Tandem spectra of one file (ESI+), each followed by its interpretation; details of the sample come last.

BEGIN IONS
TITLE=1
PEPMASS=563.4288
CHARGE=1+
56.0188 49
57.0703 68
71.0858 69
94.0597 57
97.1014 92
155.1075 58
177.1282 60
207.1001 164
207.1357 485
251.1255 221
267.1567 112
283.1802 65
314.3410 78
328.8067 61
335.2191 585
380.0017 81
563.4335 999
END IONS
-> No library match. Candidate ion formulas, none certain: C32H60NaO6+ 0.19. Fragments with one fitting formula: 97.1014 C7H13+, 71.0858 C5H11+, 57.0703 C4H9+. Retention time: 413 s.

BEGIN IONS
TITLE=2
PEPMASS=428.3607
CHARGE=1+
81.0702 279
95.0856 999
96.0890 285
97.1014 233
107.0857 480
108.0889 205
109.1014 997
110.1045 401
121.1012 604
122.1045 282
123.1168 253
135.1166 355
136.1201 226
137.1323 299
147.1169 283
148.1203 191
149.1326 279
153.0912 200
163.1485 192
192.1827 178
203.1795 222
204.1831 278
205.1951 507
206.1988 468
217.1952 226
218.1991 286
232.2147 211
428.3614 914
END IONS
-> The ion is C29H47O2+. The selected precursor is its M+1 isotope peak. Retention time: 417 s.

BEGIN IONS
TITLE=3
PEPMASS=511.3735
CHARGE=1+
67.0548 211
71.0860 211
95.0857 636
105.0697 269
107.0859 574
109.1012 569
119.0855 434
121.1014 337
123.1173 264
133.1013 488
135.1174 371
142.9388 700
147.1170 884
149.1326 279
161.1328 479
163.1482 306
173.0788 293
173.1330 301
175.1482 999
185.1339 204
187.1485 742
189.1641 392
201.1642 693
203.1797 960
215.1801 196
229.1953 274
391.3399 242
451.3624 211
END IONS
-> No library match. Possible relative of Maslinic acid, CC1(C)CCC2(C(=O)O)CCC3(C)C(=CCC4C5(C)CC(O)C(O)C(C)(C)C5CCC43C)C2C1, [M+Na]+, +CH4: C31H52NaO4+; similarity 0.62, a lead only. Candidate ion formulas, none certain: C28H51N2O6+ 0.41. Fragments with one fitting formula: 173.1330 C13H17+, 163.1482 C12H19+, 161.1328 C12H17+, 149.1326 C11H17+, 147.1170 C11H15+, 135.1174 C10H15+, 133.1013 C10H13+, 123.1173 C9H15+, 121.1014 C9H13+, 119.0855 C9H11+, 109.1012 C8H13+, 107.0859 C8H11+, 105.0697 C8H9+, 95.0857 C7H11+, 71.0860 C5H11+, 67.0548 C5H7+. Retention time: 418 s.

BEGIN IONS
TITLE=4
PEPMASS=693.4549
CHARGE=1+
55.0548 48 C4H7+
57.0705 61 C4H9+
57.0840 31
57.0868 23
57.9323 26
71.0861 73 C5H11+
83.0857 44 C6H11+
85.1013 39 C6H13+
95.0856 47 C7H11+
97.1014 167 C7H13+
107.0854 35 C8H11+
125.0961 252 C8H13O+
147.9498 30
153.8026 32
189.1127 143 C9H17O4+
211.0943 437 C9H16NaO4+
227.1286 316 C12H19O4+
437.2169 230
505.3503 367 C28H50NaO6+ loss of C9H16O4
693.4547 999 precursor
END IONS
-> Ion formula probably C37H66NaO10+. Retention time: 425 s.

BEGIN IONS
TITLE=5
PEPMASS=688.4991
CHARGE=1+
55.0548 74 C4H7+
57.0704 65 C4H9+
67.0548 104 C5H7+
69.0704 46 C5H9+
71.0859 51 C5H11+
79.0547 61 C6H7+
81.0702 114 C6H9+
83.0859 142 C6H11+
85.1016 62 C6H13+
95.0857 48 C7H11+
97.1014 447 C7H13+
101.0597 95 C5H9O2+
107.0856 94 C8H11+
109.1014 57 C8H13+
125.0963 563 C8H13O+
135.0807 84 C9H11O+
143.1071 62 C8H15O2+
151.9763 38
153.0912 70 C9H13O2+
171.1017 89 C9H15O3+
189.1125 549 C9H17O4+
227.1282 999 C12H19O4+
227.1497 72
245.1385 107 C12H21O5+
397.2225 495
415.2347 289 C21H35O8+
483.3672 302 C28H51O6+
653.4598 91
END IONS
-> Ion formula probably C37H70NO10+. Retention time: 426 s.

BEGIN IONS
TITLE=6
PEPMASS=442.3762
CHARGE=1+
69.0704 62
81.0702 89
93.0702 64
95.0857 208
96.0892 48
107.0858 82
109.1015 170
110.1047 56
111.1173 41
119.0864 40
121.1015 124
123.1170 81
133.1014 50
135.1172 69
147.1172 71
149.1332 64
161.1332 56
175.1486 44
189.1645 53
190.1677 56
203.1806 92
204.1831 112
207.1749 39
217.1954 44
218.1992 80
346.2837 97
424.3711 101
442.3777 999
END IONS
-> The ion is C30H49O2+. Likely class: Prenol lipids. The selected precursor is its M+1 isotope peak. Retention time: 428 s.

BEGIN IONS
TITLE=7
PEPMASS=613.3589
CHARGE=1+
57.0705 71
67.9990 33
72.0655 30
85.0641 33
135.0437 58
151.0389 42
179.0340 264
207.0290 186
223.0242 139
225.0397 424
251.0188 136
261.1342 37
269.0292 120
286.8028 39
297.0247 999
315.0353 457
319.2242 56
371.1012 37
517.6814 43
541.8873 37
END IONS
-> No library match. Candidate ion formulas, none certain: C32H53O11+ 0.73. Top candidate: [M+H]+ of C32H52O11. Under C32H53O11+: main product ions: 315.0353 C12H11O10+, 297.0247 C12H9O9+, 269.0292 C11H9O8+, 251.0188 C11H7O7+, 225.0397 C10H9O6+, 223.0242 C10H7O6+, 207.0290 C10H7O5+, 179.0340 C9H7O4+, 151.0389 C8H7O3+, 135.0437 C8H7O2+, 57.0705 C4H9+. Retention time: 433 s.

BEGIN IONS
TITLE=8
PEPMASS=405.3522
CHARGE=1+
81.0701 142 C6H9+
93.0702 62 C7H9+
95.0856 221 C7H11+
107.0857 119 C8H11+
109.1013 217 C8H13+
111.1172 92 C8H15+
119.0858 87 C9H11+
121.1013 159 C9H13+
123.1169 63 C9H15+
133.1013 76 C10H13+
135.1170 82 C10H15+
145.1015 72 C11H13+
149.1325 80 C11H17+
159.1176 96 C12H15+
161.1331 73 C12H17+
171.1168 69 C13H15+
173.1323 112 C13H17+
185.1322 64 C14H17+
189.1636 80 C14H21+
201.1642 138 C15H21+
213.1648 99 C16H21+ loss of C14H24
267.2119 119 C20H27+ loss of C10H18
269.2259 62 C20H29+ loss of C10H16
281.2272 85 C21H29+ loss of C9H16
295.2440 76
309.2578 97 C23H33+ loss of C7H12
311.2730 99 C23H35+ loss of C7H10
405.3535 999 precursor
END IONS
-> The ion is C30H45+. This scan alone may not settle the call. Retention time: 438 s.
Structure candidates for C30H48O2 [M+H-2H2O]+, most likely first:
10% Ganodermadiol, CC(=CCCC(C)C1CCC2(C)C3=CCC4C(C)(CCC(O)C4(C)C)C3=CCC12C)CO
90% something else

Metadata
Source: Homo sapiens
Instrument: Q Exactive
Run details: extract: methanol-water (4:1); material: saliva swab; treatment: bacteriophage therapy with antibiotics; time: day 2; method: C18 reverse phase, positive ESI, Q Exactive; clinical group: Staphylococcus aureus device infection
Study: Bacteriophage
MassIVE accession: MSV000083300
